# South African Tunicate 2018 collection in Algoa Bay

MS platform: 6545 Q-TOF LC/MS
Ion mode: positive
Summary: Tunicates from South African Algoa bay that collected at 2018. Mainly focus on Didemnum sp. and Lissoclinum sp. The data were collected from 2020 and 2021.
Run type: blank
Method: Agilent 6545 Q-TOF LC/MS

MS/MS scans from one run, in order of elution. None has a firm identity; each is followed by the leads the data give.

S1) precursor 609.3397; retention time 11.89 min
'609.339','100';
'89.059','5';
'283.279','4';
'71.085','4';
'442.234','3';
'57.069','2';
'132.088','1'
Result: Tentative composition C34H50NaO8+. A better scan would help confirm this.
Peak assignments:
- m/z 57.069 C4H9+
- m/z 71.085 C5H11+
- m/z 609.339 precursor

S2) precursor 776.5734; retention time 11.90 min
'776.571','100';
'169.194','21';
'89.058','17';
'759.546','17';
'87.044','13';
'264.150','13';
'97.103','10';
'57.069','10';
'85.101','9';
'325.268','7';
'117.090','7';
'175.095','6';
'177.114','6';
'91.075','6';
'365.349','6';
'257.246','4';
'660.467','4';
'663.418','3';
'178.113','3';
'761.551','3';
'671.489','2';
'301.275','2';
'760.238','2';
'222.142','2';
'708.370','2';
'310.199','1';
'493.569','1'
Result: Tentative composition C38H82NO14+.
Peak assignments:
- m/z 57.069 C4H9+
- m/z 85.101 C6H13+
- m/z 87.044 C4H7O2+
- m/z 91.075 C4H11O2+
- m/z 169.194 C12H25+
- m/z 264.150 C19H20O+•
- m/z 493.569 C35H73+
- m/z 660.467 C35H66NO10+
- m/z 759.546 C38H79O14+ (NH3 lost)
- m/z 776.571 precursor

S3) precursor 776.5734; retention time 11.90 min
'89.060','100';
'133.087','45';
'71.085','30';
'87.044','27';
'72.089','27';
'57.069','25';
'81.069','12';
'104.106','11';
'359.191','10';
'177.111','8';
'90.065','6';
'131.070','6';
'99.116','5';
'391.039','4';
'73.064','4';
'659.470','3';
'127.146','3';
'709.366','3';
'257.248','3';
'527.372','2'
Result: C38H82NO14+; most likely C38H78O14 as [M+NH4]+. No structure assigned. Likely class: Organooxygen compounds.
Peak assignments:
- m/z 57.069 C4H9+
- m/z 71.085 C5H11+
- m/z 73.064 C4H9O+
- m/z 81.069 C6H9+
- m/z 87.044 C4H7O2+
- m/z 89.060 C4H9O2+
- m/z 99.116 C7H15+
- m/z 131.070 C6H11O3+
- m/z 359.191 C14H31O10+
Structure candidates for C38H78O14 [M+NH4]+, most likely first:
- CCCCCCCCCCCCOCCOCCOCCOCCOCCOCCOCCOCCOCCOCCOCCOCCOCCO, p=0.30
- other, p=0.70

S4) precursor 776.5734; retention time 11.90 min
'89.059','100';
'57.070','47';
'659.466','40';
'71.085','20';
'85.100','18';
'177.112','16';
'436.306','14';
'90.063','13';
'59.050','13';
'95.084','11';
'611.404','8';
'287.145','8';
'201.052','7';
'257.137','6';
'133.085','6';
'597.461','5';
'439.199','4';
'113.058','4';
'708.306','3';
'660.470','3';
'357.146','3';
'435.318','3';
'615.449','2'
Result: Likely CCCCCCCCCCCCOCCOCCOCCOCCOCCOCCOCCOCCOCCOCCOCCOCCOCCO or a close isomer (C38H78O14, [M+NH4]+).
Peak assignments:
- m/z 57.070 C4H9+
- m/z 59.050 C3H7O+
- m/z 71.085 C5H11+
- m/z 85.100 C6H13+
- m/z 89.059 C4H9O2+
- m/z 257.137 C13H21O5+
Structure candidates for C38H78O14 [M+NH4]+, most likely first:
- CCCCCCCCCCCCOCCOCCOCCOCCOCCOCCOCCOCCOCCOCCOCCOCCOCCO, p=0.72
- other, p=0.28

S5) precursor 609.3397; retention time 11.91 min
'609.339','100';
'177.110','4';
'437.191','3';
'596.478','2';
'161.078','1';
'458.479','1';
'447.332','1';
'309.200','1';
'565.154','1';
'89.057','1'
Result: Tentative composition C34H50NaO8+. A better scan would help confirm this.

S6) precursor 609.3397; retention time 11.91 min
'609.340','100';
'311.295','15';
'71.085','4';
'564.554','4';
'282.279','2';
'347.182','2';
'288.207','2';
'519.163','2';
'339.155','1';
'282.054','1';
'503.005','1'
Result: Tentative composition C34H50NaO8+. A better scan would help confirm this.
Peak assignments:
- m/z 71.085 C5H11+
- m/z 311.295 C20H39O2+
- m/z 339.155 C19H24NaO4+
- m/z 347.182 C18H28NaO5+
- m/z 609.340 precursor

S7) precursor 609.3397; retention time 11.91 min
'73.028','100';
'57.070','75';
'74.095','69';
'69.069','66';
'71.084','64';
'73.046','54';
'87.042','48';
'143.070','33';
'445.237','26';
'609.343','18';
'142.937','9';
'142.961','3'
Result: Tentative composition C34H50NaO8+. A better scan would help confirm this.
Peak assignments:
- m/z 57.070 C4H9+
- m/z 69.069 C5H9+
- m/z 73.028 C3H5O2+
- m/z 143.070 C7H11O3+
- m/z 609.343 precursor

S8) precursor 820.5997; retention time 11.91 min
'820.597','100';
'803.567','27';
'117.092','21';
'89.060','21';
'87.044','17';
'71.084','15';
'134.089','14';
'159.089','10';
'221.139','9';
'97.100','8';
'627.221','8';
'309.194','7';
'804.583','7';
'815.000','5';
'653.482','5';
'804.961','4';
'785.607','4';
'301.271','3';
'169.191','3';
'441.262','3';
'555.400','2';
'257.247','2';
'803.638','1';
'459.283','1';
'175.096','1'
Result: Tentative composition C40H86NO15+. A better scan would help confirm this.

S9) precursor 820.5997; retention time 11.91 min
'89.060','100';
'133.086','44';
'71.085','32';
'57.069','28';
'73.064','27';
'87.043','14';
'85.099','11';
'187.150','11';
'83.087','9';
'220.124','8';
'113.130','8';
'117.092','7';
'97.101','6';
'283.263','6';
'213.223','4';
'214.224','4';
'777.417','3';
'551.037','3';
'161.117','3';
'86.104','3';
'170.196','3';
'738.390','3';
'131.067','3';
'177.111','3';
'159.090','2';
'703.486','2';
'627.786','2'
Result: C40H86NO15+; most likely C40H82O15 as [M+NH4]+. No structure assigned.
Peak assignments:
- m/z 57.069 C4H9+
- m/z 71.085 C5H11+
- m/z 73.064 C4H9O+
- m/z 87.043 C4H7O2+
- m/z 89.060 C4H9O2+
- m/z 97.101 C7H13+
- m/z 117.092 C6H13O2+
- m/z 283.263 C18H35O2+
Structure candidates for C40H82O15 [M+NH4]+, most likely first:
- CCCCCCCCCCCCOCCOCCOCCOCCOCCOCCOCCOCCOCCOCCOCCOCCOCCOCCO, p=0.30
- other, p=0.70

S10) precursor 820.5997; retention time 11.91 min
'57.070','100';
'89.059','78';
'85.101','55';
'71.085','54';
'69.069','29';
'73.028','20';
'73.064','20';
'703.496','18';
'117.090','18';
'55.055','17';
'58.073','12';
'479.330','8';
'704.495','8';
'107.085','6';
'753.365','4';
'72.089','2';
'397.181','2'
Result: C40H86NO15+; most likely C40H82O15 as [M+NH4]+. No structure assigned.
Peak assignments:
- m/z 55.055 C4H7+
- m/z 57.070 C4H9+
- m/z 71.085 C5H11+
- m/z 73.028 C3H5O2+
- m/z 73.064 C4H9O+
- m/z 85.101 C6H13+
- m/z 89.059 C4H9O2+
- m/z 107.085 C8H11+
- m/z 703.496 C38H71O11+
- m/z 704.495 C37H70NO11+
Structure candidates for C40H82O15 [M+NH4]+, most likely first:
- CCCCCCCCCCCCOCCOCCOCCOCCOCCOCCOCCOCCOCCOCCOCCOCCOCCOCCO, p=0.39
- other, p=0.61

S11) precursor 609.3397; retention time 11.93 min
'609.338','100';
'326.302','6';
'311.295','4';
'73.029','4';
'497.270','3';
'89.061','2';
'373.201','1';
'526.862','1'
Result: Tentative composition C34H50NaO8+. A better scan would help confirm this.

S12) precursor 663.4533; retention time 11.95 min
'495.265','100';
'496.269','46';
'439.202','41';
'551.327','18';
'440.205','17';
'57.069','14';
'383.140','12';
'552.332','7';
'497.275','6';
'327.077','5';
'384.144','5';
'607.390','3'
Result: [M+H]+ of C42H63O4P, probably Tris(2,4-di-tert-butylphenyl)phosphate, CC(C)(C)c1ccc(OP(=O)(Oc2ccc(C(C)(C)C)cc2C(C)(C)C)Oc2ccc(C(C)(C)C)cc2C(C)(C)C)c(C(C)(C)C)c1. Likely class: Organic phosphoric acids and derivatives.
Peak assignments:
- m/z 57.069 C4H9+ from *C(C)(C)C
- m/z 327.077 C18H16O4P+
- m/z 383.140 C22H24O4P+
- m/z 439.202 C26H32O4P+
- m/z 495.265 C30H40O4P+
- m/z 551.327 C34H48O4P+
Structure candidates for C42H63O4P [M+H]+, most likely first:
- Tris(2,4-di-tert-butylphenyl)phosphate, CC(C)(C)c1ccc(OP(=O)(Oc2ccc(C(C)(C)C)cc2C(C)(C)C)Oc2ccc(C(C)(C)C)cc2C(C)(C)C)c(C(C)(C)C)c1, p=0.83
- other, p=0.17

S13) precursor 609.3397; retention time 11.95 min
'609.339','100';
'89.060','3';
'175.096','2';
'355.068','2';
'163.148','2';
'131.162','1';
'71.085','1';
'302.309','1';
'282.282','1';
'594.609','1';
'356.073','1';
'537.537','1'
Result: The ion is C34H50NaO8+. This ion alone may not settle the call.

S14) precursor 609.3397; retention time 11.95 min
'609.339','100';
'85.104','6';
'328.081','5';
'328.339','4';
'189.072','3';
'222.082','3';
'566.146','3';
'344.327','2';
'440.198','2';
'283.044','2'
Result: The ion is C34H50NaO8+. This ion alone may not settle the call.

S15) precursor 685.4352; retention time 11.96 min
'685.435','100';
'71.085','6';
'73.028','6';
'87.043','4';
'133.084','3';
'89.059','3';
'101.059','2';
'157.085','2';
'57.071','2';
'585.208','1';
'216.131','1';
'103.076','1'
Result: Tentative composition C42H63NaO4P+. This ion alone may not settle the call.
